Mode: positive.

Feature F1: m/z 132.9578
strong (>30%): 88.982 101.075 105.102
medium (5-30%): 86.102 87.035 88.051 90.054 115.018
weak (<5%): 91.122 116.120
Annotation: Reads as inorganic or metal-containing ion. This scan alone may not settle the call. Estimated probability 0.66. Observed at 587 s.

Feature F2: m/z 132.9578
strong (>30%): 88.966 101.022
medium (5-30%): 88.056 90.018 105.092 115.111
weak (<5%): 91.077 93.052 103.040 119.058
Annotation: Reads as inorganic or metal-containing ion. This scan alone may not settle the call. Estimated probability 0.65. Observed at 586 s.

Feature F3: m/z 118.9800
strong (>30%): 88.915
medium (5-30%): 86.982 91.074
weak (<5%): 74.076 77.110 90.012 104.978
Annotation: Reads as inorganic or metal-containing ion. This scan alone may not settle the call. Estimated probability 0.78. Observed at 587 s.

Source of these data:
Organism: Homo sapiens
Mass spectrometer: LTQ Orbitrap Velos (Thermo Scientific)
Preparation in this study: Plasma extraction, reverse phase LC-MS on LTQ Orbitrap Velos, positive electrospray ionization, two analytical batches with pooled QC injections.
Material: maternal plasma
Study: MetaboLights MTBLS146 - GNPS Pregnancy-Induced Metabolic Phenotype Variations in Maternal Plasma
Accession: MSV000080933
